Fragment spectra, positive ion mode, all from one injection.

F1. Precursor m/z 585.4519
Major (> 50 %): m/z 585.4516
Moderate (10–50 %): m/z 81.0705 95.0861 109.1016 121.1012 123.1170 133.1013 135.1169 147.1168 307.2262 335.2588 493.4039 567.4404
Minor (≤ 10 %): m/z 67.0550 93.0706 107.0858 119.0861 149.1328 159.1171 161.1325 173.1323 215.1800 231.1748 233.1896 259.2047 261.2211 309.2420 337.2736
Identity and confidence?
Tentative composition C37H61O5+. It comes off at 8.5 min.
Assigned peaks: 585.4516 = C37H61O5+ precursor; 567.4404 = C37H59O4+; 493.4039 = C34H53O2+; 337.2736 = C21H37O3+; 335.2588 = C21H35O3+; 309.2420 = C19H33O3+; 307.2262 = C19H31O3+; 261.2211 = C18H29O+; 233.1896 = C16H25O+; 231.1748 = C16H23O+; 215.1800 = C16H23+; 173.1323 = C13H17+; 161.1325 = C12H17+; 159.1171 = C12H15+; 149.1328 = C11H17+; 147.1168 = C11H15+; 135.1169 = C10H15+; 133.1013 = C10H13+; 123.1170 = C9H15+; 121.1012 = C9H13+; 119.0861 = C9H11+; 109.1016 = C8H13+; 107.0858 = C8H11+; 95.0861 = C7H11+; 93.0706 = C7H9+; 81.0705 = C6H9+; 67.0550 = C5H7+

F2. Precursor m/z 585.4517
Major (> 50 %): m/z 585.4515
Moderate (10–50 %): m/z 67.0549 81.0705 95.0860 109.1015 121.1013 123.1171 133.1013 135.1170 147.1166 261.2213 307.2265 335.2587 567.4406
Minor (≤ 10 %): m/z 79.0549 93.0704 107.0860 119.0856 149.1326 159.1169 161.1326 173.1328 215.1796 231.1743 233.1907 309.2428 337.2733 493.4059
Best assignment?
Tentative composition C37H61O5+. It comes off at 8.5 min.
Assigned peaks: 585.4515 = C37H61O5+ precursor; 567.4406 = C37H59O4+; 493.4059 = C34H53O2+; 337.2733 = C21H37O3+; 335.2587 = C21H35O3+; 309.2428 = C19H33O3+; 307.2265 = C19H31O3+; 261.2213 = C18H29O+; 233.1907 = C16H25O+; 231.1743 = C16H23O+; 215.1796 = C16H23+; 173.1328 = C13H17+; 161.1326 = C12H17+; 159.1169 = C12H15+; 149.1326 = C11H17+; 147.1166 = C11H15+; 135.1170 = C10H15+; 133.1013 = C10H13+; 123.1171 = C9H15+; 121.1013 = C9H13+; 119.0856 = C9H11+; 109.1015 = C8H13+; 107.0860 = C8H11+; 95.0860 = C7H11+; 93.0704 = C7H9+; 81.0705 = C6H9+; 79.0549 = C6H7+; 67.0549 = C5H7+

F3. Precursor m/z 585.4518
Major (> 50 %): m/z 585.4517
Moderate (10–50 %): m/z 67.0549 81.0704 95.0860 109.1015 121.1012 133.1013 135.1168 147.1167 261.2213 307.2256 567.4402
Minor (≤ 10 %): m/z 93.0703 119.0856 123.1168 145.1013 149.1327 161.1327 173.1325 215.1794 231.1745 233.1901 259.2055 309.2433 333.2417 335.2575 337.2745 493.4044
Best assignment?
Tentative composition C37H61O5+. It comes off at 8.6 min.
Assigned peaks: 585.4517 = C37H61O5+ precursor; 567.4402 = C37H59O4+; 493.4044 = C34H53O2+; 337.2745 = C21H37O3+; 335.2575 = C21H35O3+; 309.2433 = C19H33O3+; 261.2213 = C18H29O+; 259.2055 = C18H27O+; 233.1901 = C16H25O+; 231.1745 = C16H23O+; 215.1794 = C16H23+; 173.1325 = C13H17+; 161.1327 = C12H17+; 149.1327 = C11H17+; 147.1167 = C11H15+; 145.1013 = C11H13+; 135.1168 = C10H15+; 133.1013 = C10H13+; 123.1168 = C9H15+; 121.1012 = C9H13+; 119.0856 = C9H11+; 109.1015 = C8H13+; 95.0860 = C7H11+; 93.0703 = C7H9+; 81.0704 = C6H9+; 67.0549 = C5H7+

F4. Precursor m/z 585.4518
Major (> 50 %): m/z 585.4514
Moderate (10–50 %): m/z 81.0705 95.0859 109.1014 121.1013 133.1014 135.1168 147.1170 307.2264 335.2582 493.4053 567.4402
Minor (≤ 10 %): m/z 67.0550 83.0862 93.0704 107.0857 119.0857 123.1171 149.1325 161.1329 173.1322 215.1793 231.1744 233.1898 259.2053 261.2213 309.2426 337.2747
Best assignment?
Tentative composition C37H61O5+. It comes off at 8.5 min.
Assigned peaks: 585.4514 = C37H61O5+ precursor; 567.4402 = C37H59O4+; 493.4053 = C34H53O2+; 337.2747 = C21H37O3+; 335.2582 = C21H35O3+; 309.2426 = C19H33O3+; 307.2264 = C19H31O3+; 261.2213 = C18H29O+; 259.2053 = C18H27O+; 233.1898 = C16H25O+; 231.1744 = C16H23O+; 215.1793 = C16H23+; 173.1322 = C13H17+; 161.1329 = C12H17+; 149.1325 = C11H17+; 147.1170 = C11H15+; 135.1168 = C10H15+; 133.1014 = C10H13+; 123.1171 = C9H15+; 121.1013 = C9H13+; 119.0857 = C9H11+; 109.1014 = C8H13+; 107.0857 = C8H11+; 95.0859 = C7H11+; 93.0704 = C7H9+; 83.0862 = C6H11+; 81.0705 = C6H9+; 67.0550 = C5H7+

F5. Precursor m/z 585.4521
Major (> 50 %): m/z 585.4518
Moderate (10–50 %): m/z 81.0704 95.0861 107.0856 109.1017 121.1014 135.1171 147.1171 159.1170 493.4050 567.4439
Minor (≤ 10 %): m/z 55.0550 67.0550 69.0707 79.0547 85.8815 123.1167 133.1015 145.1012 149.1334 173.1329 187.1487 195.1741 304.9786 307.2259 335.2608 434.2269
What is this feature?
Tentative composition C37H61O5+. It comes off at 8.6 min.
Assigned peaks: 585.4518 = C37H61O5+ precursor; 493.4050 = C34H53O2+; 195.1741 = C13H23O+; 187.1487 = C14H19+; 173.1329 = C13H17+; 159.1170 = C12H15+; 149.1334 = C11H17+; 147.1171 = C11H15+; 145.1012 = C11H13+; 135.1171 = C10H15+; 133.1015 = C10H13+; 123.1167 = C9H15+; 121.1014 = C9H13+; 109.1017 = C8H13+; 107.0856 = C8H11+; 95.0861 = C7H11+; 81.0704 = C6H9+; 79.0547 = C6H7+; 69.0707 = C5H9+; 67.0550 = C5H7+; 55.0550 = C4H7+

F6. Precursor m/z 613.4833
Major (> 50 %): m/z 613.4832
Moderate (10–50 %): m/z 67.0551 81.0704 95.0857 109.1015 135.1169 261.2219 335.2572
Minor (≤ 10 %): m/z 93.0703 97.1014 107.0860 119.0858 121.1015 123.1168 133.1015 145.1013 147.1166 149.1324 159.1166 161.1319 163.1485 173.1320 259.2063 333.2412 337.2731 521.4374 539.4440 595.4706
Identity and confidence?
Composition C39H65O5+; not identified further. Likely class: Glycerolipids. It comes off at 8.6 min.
Assigned peaks: 613.4832 = C39H65O5+ precursor; 521.4374 = C36H57O2+; 261.2219 = C18H29O+; 259.2063 = C18H27O+; 173.1320 = C13H17+; 163.1485 = C12H19+; 161.1319 = C12H17+; 159.1166 = C12H15+; 149.1324 = C11H17+; 147.1166 = C11H15+; 145.1013 = C11H13+; 135.1169 = C10H15+; 133.1015 = C10H13+; 123.1168 = C9H15+; 121.1015 = C9H13+; 119.0858 = C9H11+; 109.1015 = C8H13+; 107.0860 = C8H11+; 97.1014 = C7H13+; 95.0857 = C7H11+; 93.0703 = C7H9+; 81.0704 = C6H9+; 67.0551 = C5H7+

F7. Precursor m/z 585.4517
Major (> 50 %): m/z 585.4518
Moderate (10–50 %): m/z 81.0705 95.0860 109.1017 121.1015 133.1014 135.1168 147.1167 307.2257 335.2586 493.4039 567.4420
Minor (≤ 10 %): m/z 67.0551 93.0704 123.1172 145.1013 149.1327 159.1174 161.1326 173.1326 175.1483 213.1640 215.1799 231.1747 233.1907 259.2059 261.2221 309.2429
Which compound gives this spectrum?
Tentative composition C37H61O5+. It comes off at 8.5 min.
Assigned peaks: 585.4518 = C37H61O5+ precursor; 567.4420 = C37H59O4+; 493.4039 = C34H53O2+; 335.2586 = C21H35O3+; 309.2429 = C19H33O3+; 261.2221 = C18H29O+; 259.2059 = C18H27O+; 233.1907 = C16H25O+; 231.1747 = C16H23O+; 215.1799 = C16H23+; 213.1640 = C16H21+; 175.1483 = C13H19+; 173.1326 = C13H17+; 161.1326 = C12H17+; 159.1174 = C12H15+; 149.1327 = C11H17+; 147.1167 = C11H15+; 145.1013 = C11H13+; 135.1168 = C10H15+; 133.1014 = C10H13+; 123.1172 = C9H15+; 121.1015 = C9H13+; 109.1017 = C8H13+; 95.0860 = C7H11+; 93.0704 = C7H9+; 81.0705 = C6H9+; 67.0551 = C5H7+

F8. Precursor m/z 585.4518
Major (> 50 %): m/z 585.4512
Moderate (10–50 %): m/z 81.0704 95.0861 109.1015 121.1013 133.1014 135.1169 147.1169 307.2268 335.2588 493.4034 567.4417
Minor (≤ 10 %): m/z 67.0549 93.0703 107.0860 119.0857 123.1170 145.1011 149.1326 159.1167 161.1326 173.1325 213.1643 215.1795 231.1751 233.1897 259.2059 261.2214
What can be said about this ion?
Tentative composition C37H61O5+. It comes off at 8.5 min.
Assigned peaks: 585.4512 = C37H61O5+ precursor; 567.4417 = C37H59O4+; 493.4034 = C34H53O2+; 335.2588 = C21H35O3+; 307.2268 = C19H31O3+; 261.2214 = C18H29O+; 259.2059 = C18H27O+; 233.1897 = C16H25O+; 231.1751 = C16H23O+; 215.1795 = C16H23+; 213.1643 = C16H21+; 173.1325 = C13H17+; 161.1326 = C12H17+; 159.1167 = C12H15+; 149.1326 = C11H17+; 147.1169 = C11H15+; 145.1011 = C11H13+; 135.1169 = C10H15+; 133.1014 = C10H13+; 123.1170 = C9H15+; 121.1013 = C9H13+; 119.0857 = C9H11+; 109.1015 = C8H13+; 107.0860 = C8H11+; 95.0861 = C7H11+; 93.0703 = C7H9+; 81.0704 = C6H9+; 67.0549 = C5H7+

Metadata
Organism or sample type: Ficus benghalensis
MS platform: Orbitrap Fusion
Study design: Survey of n-butanol extracts of many plant species and tissues (leaf, stem, flower) collected from a botanical garden, analysed by LC-MS/MS for plant peptides and metabolites. Each species and tissue is mostly a single extract, so the design does not support matched comparisons.
Sample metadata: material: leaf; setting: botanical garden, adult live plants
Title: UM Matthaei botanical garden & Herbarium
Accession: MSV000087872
